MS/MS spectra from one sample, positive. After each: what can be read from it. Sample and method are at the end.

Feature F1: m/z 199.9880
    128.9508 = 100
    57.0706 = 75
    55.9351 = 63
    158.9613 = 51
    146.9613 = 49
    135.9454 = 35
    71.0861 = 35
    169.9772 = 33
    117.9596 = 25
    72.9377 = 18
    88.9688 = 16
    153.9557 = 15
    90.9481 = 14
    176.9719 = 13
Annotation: Reads as inorganic or metal-containing ion. Estimated probability 0.80. Retention 8.4 min.

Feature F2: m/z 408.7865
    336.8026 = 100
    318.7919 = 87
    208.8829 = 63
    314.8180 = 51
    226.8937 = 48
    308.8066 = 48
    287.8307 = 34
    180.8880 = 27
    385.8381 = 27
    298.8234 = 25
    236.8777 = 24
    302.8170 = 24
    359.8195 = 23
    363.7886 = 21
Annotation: Reads as inorganic or metal-containing ion. Estimated probability 0.80. Retention 12.4 min.

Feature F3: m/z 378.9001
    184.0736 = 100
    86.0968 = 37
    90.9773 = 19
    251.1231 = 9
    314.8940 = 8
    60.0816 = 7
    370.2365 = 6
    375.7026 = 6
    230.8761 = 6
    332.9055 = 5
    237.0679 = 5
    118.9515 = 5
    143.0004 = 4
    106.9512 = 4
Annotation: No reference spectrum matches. No formula scored well. By mass alone: 86.0968 C5H12N+, 60.0816 C3H10N+. Retention 12.1 min.

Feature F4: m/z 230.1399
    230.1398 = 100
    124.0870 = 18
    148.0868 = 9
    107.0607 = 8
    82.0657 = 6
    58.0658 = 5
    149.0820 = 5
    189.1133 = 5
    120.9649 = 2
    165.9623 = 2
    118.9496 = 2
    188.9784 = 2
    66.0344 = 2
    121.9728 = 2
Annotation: Best ion formula, uncertain: C12H16N5+. Estimated probability 0.76. Retention 9.0 min.
Fragment ions: 58.0658 = C3H8N+; 66.0344 = C4H4N+; 82.0657 = C5H8N+; 107.0607 = C6H7N2+; 124.0870 = C6H10N3+; 148.0868 = C8H10N3+ loss of C4H6N2; 149.0820 = C7H9N4+ loss of C5H7N; 189.1133 = C10H13N4+ loss of C2H3N; 230.1398 = C12H16N5+ precursor

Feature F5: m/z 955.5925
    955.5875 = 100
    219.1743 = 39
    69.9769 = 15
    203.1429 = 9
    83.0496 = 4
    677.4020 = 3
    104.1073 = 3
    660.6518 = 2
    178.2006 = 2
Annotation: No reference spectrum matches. No formula scored well. By mass alone: 104.1073 C5H14NO+, 83.0496 C5H7O+. Retention 9.6 min.

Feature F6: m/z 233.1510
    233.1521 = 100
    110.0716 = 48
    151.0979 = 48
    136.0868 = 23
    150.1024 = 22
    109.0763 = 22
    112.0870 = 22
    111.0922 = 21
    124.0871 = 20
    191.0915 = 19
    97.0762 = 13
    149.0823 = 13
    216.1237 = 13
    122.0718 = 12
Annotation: C11H17N6+; most likely C11H16N6 as [M+H]+. No structure assigned. This scan alone may not settle the call. Estimated probability 0.79. Retention 12.0 min.
Fragment ions: 97.0762 = C5H9N2+; 109.0763 = C6H9N2+; 110.0716 = C5H8N3+; 111.0922 = C6H11N2+; 112.0870 = C5H10N3+; 122.0718 = C6H8N3+; 124.0871 = C6H10N3+; 136.0868 = C7H10N3+ loss of C4H7N3; 149.0823 = C7H9N4+ loss of C4H8N2; 150.1024 = C8H12N3+ loss of C3H5N3; 151.0979 = C7H11N4+ loss of C4H6N2; 233.1521 = C11H17N6+ precursor

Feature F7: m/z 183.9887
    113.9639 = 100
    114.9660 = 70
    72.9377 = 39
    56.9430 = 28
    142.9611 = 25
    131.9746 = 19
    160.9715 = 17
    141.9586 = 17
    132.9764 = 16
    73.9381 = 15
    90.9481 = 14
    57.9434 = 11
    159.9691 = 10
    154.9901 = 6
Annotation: Reads as inorganic or metal-containing ion. Estimated probability 0.80. Retention 12.5 min.

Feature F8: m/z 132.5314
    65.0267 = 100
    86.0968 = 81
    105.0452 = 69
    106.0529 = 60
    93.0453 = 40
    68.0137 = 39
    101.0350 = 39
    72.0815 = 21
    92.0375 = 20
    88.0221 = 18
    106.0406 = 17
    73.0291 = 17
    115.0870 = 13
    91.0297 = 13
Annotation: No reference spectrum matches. No formula scored well. Retention 10.3 min.

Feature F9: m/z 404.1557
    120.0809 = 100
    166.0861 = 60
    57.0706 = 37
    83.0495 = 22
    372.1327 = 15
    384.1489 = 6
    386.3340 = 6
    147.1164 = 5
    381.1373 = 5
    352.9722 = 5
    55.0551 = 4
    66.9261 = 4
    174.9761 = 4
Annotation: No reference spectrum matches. No formula scored well. By mass alone: 120.0809 C8H10N+, 83.0495 C5H7O+, 57.0706 C4H9+. Possible markers: 120.0809 (phenylalanine immonium). Retention 8.4 min.

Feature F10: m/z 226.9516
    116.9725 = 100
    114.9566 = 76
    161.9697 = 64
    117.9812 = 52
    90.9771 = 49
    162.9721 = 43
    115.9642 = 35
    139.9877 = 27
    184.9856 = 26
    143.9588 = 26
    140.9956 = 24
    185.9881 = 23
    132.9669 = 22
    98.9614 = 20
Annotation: Reads as inorganic or metal-containing ion. Estimated probability 0.80. Retention 12.1 min.

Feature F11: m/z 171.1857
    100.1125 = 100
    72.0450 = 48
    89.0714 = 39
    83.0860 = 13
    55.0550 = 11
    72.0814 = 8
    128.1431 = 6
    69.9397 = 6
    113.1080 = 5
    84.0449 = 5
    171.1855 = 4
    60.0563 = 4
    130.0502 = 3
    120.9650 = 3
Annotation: C10H23N2+; most likely C10H22N2 as [M+H]+. No structure assigned. Estimated probability 0.86. Retention 12.1 min.
Fragment ions: 55.0550 = C4H7+; 72.0814 = C4H10N+ loss of C6H13N; 83.0860 = C6H11+ loss of C4H12N2; 100.1125 = C6H14N+ loss of C4H9N; 113.1080 = C6H13N2+ loss of C4H10; 128.1431 = C8H18N+ loss of C2H5N; 171.1855 = C10H23N2+ precursor

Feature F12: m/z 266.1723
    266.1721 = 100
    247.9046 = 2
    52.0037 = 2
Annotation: Ion formula C13H25NNaO3+; adduct and structure open. Another ion of the same compound would help confirm this. Retention 8.2 min.

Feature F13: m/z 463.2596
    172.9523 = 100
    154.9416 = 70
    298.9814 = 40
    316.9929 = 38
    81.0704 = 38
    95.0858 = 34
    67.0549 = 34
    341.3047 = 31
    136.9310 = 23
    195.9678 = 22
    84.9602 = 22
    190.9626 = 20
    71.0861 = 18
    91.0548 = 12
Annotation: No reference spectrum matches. No formula scored well. By mass alone: 95.0858 C7H11+, 91.0548 C7H7+, 81.0704 C6H9+, 71.0861 C5H11+, 67.0549 C5H7+. Retention 12.2 min.

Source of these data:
Acquired on: Q Exactive
Run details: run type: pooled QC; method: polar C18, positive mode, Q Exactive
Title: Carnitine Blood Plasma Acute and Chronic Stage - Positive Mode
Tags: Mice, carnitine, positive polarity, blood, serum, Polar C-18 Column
